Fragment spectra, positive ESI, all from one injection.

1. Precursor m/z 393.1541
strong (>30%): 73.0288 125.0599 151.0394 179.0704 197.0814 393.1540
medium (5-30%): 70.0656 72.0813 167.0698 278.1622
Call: Possibly a dimer of the ion at 197.0814. Low-mass fragments fit 125.0599 C7H9O2+, 73.0288 C3H5O2+, 72.0813 C4H10N+, 70.0656 C4H8N+. Observed at 155 s.

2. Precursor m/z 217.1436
strong (>30%): 55.0548 [C4H7+] 79.0545 [C6H7+] 83.0858 [C6H11+] 97.1014 [C7H13+] 107.0857 [C8H11+] 125.0964 [C8H13O+ (loss of C3H8O3)] 217.1441 [precursor]
medium (5-30%): 57.0341 [C3H5O+] 81.0702 [C6H9+] 199.1123
Call: A weak lead: MG 8:0;O, C11H22O5, [M+H-H2O]+. (p = 0.77). Observed at 156 s.

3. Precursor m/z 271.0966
strong (>30%): 165.0702 [C13H9+] 183.0809 [C13H11O+ (loss of C3H4O3)] 211.0759 [C14H11O2+ (loss of C2H4O2)] 271.0966 [precursor]
medium (5-30%): 91.0544 [C7H7+] 119.0494 [C8H7O+] 153.0703 [C12H9+] 155.0858 [C12H11+] 193.0643 [C14H9O+ (loss of C2H6O3)] 221.0599 [C15H9O2+ (loss of CH6O2)]
Call: Tentatively COc1cc(C=Cc2ccc(O)c(C=O)c2)ccc1O or a related isomer (C16H14O4, [M+H]+). (p = 0.50). Observed at 156 s.
Ranked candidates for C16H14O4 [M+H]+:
  COc1cc(C=Cc2ccc(O)c(C=O)c2)ccc1O: 12%
  COc1cc(C=Cc2ccc(O)cc2)cc(C=O)c1O (in silico): 5%
  other: 83%

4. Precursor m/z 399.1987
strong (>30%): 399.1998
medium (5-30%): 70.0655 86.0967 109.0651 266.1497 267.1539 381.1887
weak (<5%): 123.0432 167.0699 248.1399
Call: Losses from the precursor: H2O to 381.1887. Low-mass fragments fit 109.0651 C7H9O+, 86.0967 C5H12N+, 70.0655 C4H8N+. Observed at 157 s.

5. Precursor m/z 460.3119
strong (>30%): 89.0599 [C4H9O2+] 133.0862 [C6H13O3+]
medium (5-30%): 87.0442 [C4H7O2+] 177.1125 [C8H17O4+] 415.2545 [C18H39O10+ (loss of C2H7N)]
weak (<5%): 134.0897 221.1384 327.1976 447.3475 460.3144 [precursor]
Call: Tentatively PEG-10EO, CCOCCOCCOCCOCCOCCOCCOCCOCCOCCO (C20H42O10, [M+NH4]+). (p = 0.55). Observed at 157 s.
Ranked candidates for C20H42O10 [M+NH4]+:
  PEG-10EO, CCOCCOCCOCCOCCOCCOCCOCCOCCOCCO: 55%
  other: 45%

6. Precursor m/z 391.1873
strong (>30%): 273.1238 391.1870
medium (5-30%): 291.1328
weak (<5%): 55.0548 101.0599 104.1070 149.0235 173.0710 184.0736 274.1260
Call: Low-mass fragments fit 104.1070 C5H14NO+, 101.0599 C5H9O2+, 55.0548 C4H7+. Observed at 157 s.

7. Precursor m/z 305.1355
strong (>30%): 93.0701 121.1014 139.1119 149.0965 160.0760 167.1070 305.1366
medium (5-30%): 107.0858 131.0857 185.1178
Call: Low-mass fragments fit 149.0965 C10H13O+, 139.1119 C9H15O+, 131.0857 C10H11+, 121.1014 C9H13+, 107.0858 C8H11+, 93.0701 C7H9+. Formula candidates: C12H21N2O7+, score 0.09. Observed at 158 s.

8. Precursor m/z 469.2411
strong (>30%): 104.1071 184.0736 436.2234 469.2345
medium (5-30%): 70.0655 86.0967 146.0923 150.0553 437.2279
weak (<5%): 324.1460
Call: Low-mass fragments fit 146.0923 C5H12N3O2+, 104.1071 C5H14NO+, 86.0967 C5H12N+, 70.0655 C4H8N+. Observed at 161 s.

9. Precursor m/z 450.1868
strong (>30%): 104.1072 [C5H14NO+] 137.0602 [C8H9O2+] 391.1146 [C14H25NaO9P+ (loss of C3H9N)] 391.1945
medium (5-30%): 70.0654 [C4H8N+] 86.0968 [C5H12N+] 167.0707 [C9H11O3+] 267.1218 [C12H20NaO5+]
weak (<5%): 235.0752 [C16H11O2+] 273.0917
Call: Probably LPC 9:1;O2, C17H34NO9P, as [M+Na]+. (p = 0.88). Observed at 161 s.

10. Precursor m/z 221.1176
strong (>30%): 69.0703 [C5H9+] 85.0287 [C4H5O2+] 117.0386 123.0806 [C8H11O+ (loss of C5H6O2)] 137.0963 [C9H13O+ (loss of C4H4O2)] 142.0647 151.0698 161.0965 [C11H13O+ (loss of C2H4O2)] 163.1119 [C11H15O+ (loss of C2H2O2)] 221.1174 [precursor]
Call: C13H17O3+; most likely C13H16O3 as [M+H]+. No structure assigned. (p = 0.75). Observed at 161 s.

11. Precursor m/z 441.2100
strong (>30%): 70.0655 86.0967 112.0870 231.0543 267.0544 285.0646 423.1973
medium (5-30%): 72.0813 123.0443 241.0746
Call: Low-mass fragments fit 123.0443 C7H7O2+, 112.0870 C5H10N3+, 86.0967 C5H12N+, 72.0813 C4H10N+, 70.0655 C4H8N+. Observed at 162 s.

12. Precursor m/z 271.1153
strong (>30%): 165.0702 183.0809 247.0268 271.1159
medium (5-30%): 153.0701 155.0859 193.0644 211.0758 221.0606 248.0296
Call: Probably not a sample metabolite as such: calcium adduct ion, CaC11H23N2OS+. (p = 0.51). Observed at 162 s.

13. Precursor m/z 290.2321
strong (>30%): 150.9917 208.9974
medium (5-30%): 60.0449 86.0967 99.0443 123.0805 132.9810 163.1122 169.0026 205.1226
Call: Low-mass fragments fit 86.0967 C5H12N+, 60.0449 C2H6NO+. Observed at 162 s.

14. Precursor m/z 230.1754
strong (>30%): 184.1700 [C11H22NO+ (loss of CH2O2)]
medium (5-30%): 69.0703 [C5H9+] 83.0858 [C6H11+] 117.0387 151.0700 166.1592 [C11H20N+ (loss of CH2O2 + H2O)] 171.1171 185.1733 213.0438 230.1760 [precursor]
Call: C12H24NO3+; most likely C12H23NO3 as [M+H]+. No structure assigned. Class: Carboxylic acids and derivatives. (p = 0.86). Observed at 163 s.

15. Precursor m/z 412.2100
strong (>30%): 104.1072 [C5H14NO+] 184.0738 [C5H15NO4P+]
medium (5-30%): 70.0655 [C4H8N+] 86.0968 [C5H12N+] 109.1014 [C8H13+] 125.0000 [C2H6O4P+] 255.0210 394.1996 [C17H33NO7P+ (loss of H2O)]
weak (<5%): 60.0813 181.0500
Call: A weak lead: LPC 9:1;O, C17H34NO8P, [M+H]+. (p = 0.75). Observed at 163 s.

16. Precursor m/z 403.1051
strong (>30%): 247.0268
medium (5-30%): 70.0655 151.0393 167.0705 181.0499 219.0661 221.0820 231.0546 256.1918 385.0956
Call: Losses from the precursor: H2O to 385.0956. Low-mass fragments fit 70.0655 C4H8N+. Formula candidates: C19H20N2O6P+, score 0.13. Observed at 164 s.

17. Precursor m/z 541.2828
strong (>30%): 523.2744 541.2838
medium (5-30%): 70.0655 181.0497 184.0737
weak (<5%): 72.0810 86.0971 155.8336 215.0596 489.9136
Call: Losses from the precursor: H2O to 523.2744. Low-mass fragments fit 86.0971 C5H12N+, 72.0810 C4H10N+, 70.0655 C4H8N+. Observed at 164 s.

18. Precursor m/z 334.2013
strong (>30%): 316.1915 [C19H26NO3+ (loss of H2O)] 334.2022 [precursor]
medium (5-30%): 154.1229 [C9H16NO+] 172.1336 [C9H18NO2+] 272.1628 278.1754 [C16H24NO3+ (loss of C3H4O)] 298.1803 [C19H24NO2+ (loss of 2 H2O)] 317.1946
weak (<5%): 235.1444 260.1654 [C16H22NO2+ (loss of C3H6O2)]
Call: Tentatively Drotebanol, COc1ccc2c(c1OC)C13CCN(C)C(C2)C1(O)CCC(O)C3 (C19H27NO4, [M+H]+). (p = 0.58). Observed at 164 s.
Ranked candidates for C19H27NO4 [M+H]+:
  Drotebanol, COc1ccc2c(c1OC)C13CCN(C)C(C2)C1(O)CCC(O)C3: 58%
  Methiosetin, CC(O)C1C(=O)C(=C(O)C2C(C)C=CC3CCCCC32)C(=O)N1C: 8%
  other: 34%

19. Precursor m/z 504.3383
strong (>30%): 89.0599 [C4H9O2+] 133.0863 [C6H13O3+]
medium (5-30%): 87.0444 [C4H7O2+] 177.1127 [C8H17O4+] 221.1391 [C10H21O5+] 459.2805 [C20H43O11+ (loss of C2H7N)]
weak (<5%): 86.0967 102.0917 151.0394 447.3478
Call: Tentatively CCOCCOCCOCCOCCOCCOCCOCCOCCOCCOCCO (C22H46O11, [M+NH4]+). Class: Organooxygen compounds. (p = 0.64). Observed at 165 s.
Ranked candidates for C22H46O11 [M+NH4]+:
  CCOCCOCCOCCOCCOCCOCCOCCOCCOCCOCCO: 64%
  OCCOCCOCCOCCOCCCCOCCOCCOCCOCCOCCO: 3%
  other: 33%

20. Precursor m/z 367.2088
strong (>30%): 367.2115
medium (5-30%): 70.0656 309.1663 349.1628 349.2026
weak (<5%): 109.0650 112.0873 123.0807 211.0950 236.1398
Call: Low-mass fragments fit 123.0807 C8H11O+, 112.0873 C5H10N3+, 109.0650 C7H9O+, 70.0656 C4H8N+. Observed at 165 s.

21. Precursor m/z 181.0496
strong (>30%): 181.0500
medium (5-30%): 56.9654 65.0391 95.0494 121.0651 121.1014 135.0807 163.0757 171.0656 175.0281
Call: Tentatively Syringic acid, COc1cc(C(=O)O)cc(OC)c1O (C9H10O5, [M+H-H2O]+). Observed at 165 s.

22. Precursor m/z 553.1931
strong (>30%): 181.0498 [C9H9O4+]
medium (5-30%): 84.0811 86.0967 95.0489 [C6H7O+] 126.1231 157.1013 [C12H13+] 184.0738 193.0867 [C11H13O3+] 239.0931 341.9251
Call: Ion formula C26H33O13+; adduct and structure open. A better scan would help confirm this. (p = 0.91). Observed at 166 s.

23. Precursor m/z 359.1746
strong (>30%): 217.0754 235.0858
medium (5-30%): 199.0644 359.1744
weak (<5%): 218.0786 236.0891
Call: Likely metal adduct ion. (p = 0.77). Observed at 166 s.

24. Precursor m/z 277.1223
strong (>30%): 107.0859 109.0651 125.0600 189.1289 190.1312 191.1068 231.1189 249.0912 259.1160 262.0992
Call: Losses from the precursor: C2H4 to 249.0912. Low-mass fragments fit 125.0600 C7H9O2+, 109.0651 C7H9O+, 107.0859 C8H11+. Observed at 166 s.

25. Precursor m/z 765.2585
strong (>30%): 185.0421 [C6H10NaO5+] 603.2080 765.2601 [precursor]
medium (5-30%): 81.0338 [C5H5O+] 83.0496 [C5H7O+] 95.0494 [C6H7O+] 141.0914 [C8H13O2+] 249.1120 [C14H17O4+] 441.1520 [C22H26NaO8+] 449.1404
Call: Tentatively Eleutheroside E, COc1cc(C2OCC3C(c4cc(OC)c(OC5OC(CO)C(O)C(O)C5O)c(OC)c4)OCC23)cc(OC)c1OC1OC(CO)C(O)C(O)C1O or a related isomer (C34H46O18, [M+Na]+). Class: Lignan glycosides. (p = 0.68). Observed at 167 s.
Ranked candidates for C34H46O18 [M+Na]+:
  Eleutheroside E, COc1cc(C2OCC3C(c4cc(OC)c(OC5OC(CO)C(O)C(O)C5O)c(OC)c4)OCC23)cc(OC)c1OC1OC(CO)C(O)C(O)C1O: 68%
  other: 32%

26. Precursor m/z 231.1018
strong (>30%): 131.0856 [C10H11+] 143.0862 [C11H11+ (loss of C3H4O3)] 145.1014 [C11H13+ (loss of C3H2O3)] 157.1015 [C12H13+ (loss of C2H2O3)] 171.1174 173.0966 [C12H13O+ (loss of C2H2O2)] 185.1325 189.1283 213.1277 231.1017 [precursor]
Call: C14H15O3+; most likely C14H14O3 as [M+H]+. No structure assigned. (p = 0.77). Observed at 168 s.
Ranked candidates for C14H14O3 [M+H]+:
  Aucuparin, COc1cc(-c2ccccc2)cc(OC)c1O: 40%
  other: 60%

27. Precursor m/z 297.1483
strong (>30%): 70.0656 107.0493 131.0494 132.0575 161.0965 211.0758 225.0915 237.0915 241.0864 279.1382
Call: Losses from the precursor: H2O to 279.1382, C4H8 to 241.0864. Low-mass fragments fit 107.0493 C7H7O+, 70.0656 C4H8N+. Observed at 169 s.

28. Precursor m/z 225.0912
strong (>30%): 225.0918 [precursor]
medium (5-30%): 91.0545 [C7H7+] 95.0493 [C6H7O+] 99.0443 [C5H7O2+] 107.0493 [C7H7O+] 109.0287 [C6H5O2+] 116.0623 [C9H8+•] 117.0701 [C9H9+] 125.0963 139.1230
Call: C15H13O2+; most likely C15H12O2 as [M+H]+. No structure assigned. (p = 0.86). Observed at 169 s.

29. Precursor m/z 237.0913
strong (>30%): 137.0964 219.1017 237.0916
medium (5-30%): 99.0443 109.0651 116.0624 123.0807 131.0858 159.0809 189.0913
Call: Best ion formula, uncertain: C16H13O2+. Observed at 169 s.

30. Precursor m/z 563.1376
strong (>30%): 205.0476 [C9H10NaO4+] 365.0859 563.1382 [precursor]
medium (5-30%): 87.0443 [C4H7O2+] 89.0600 [C4H9O2+] 133.0861 [C6H13O3+] 220.0355 [C9H9NaO5+•] 221.0431 [C9H10NaO5+]
weak (<5%): 84.0809 181.0498 [C9H9O4+]
Call: Tentatively COc1cc(C(=O)OCC2OC(Oc3c(OC)cc(C(=O)O)cc3OC)C(O)C(O)C2O)cc(OC)c1O or a related isomer (C24H28O14, [M+Na]+). Class: Tannins. (p = 0.59). Observed at 169 s.
Ranked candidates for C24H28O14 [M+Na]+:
  COc1cc(C(=O)OCC2OC(Oc3c(OC)cc(C(=O)O)cc3OC)C(O)C(O)C2O)cc(OC)c1O: 59%
  COc1cc(C(=O)OCC2OC(OC(=O)c3cc(OC)c(O)c(OC)c3)C(O)C(O)C2O)cc(OC)c1O: 12%
  other: 29%

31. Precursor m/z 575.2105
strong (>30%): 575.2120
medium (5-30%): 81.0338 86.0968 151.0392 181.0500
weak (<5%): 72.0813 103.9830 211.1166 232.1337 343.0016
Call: Low-mass fragments fit 86.0968 C5H12N+, 81.0338 C5H5O+, 72.0813 C4H10N+. Observed at 169 s.

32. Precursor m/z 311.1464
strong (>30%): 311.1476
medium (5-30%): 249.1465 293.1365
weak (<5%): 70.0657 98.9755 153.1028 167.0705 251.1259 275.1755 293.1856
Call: Losses from the precursor: H2O to 293.1365, C2H4O2 to 251.1259. Low-mass fragments fit 70.0657 C4H8N+. Observed at 170 s.

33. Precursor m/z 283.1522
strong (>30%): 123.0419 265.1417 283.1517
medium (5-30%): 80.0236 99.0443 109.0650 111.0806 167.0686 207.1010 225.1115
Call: Losses from the precursor: H2O to 265.1417. Low-mass fragments fit 111.0806 C7H11O+, 99.0443 C5H7O2+. Formula candidates: C13H24NaO5+, score 0.27. Observed at 173 s.

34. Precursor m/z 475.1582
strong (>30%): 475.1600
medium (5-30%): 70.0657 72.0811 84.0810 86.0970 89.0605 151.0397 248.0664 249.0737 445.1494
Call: Losses from the precursor: CH2O to 445.1494. Low-mass fragments fit 89.0605 C4H9O2+, 86.0970 C5H12N+, 84.0810 C5H10N+, 72.0811 C4H10N+, 70.0657 C4H8N+. Observed at 173 s.

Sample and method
Organism or sample type: Homo sapiens
MS platform: Q Exactive
Method: C18 RP-UHPLC Q Exactive positive
Extract: 100% water
Swab type: S3
Material: feces
Dataset: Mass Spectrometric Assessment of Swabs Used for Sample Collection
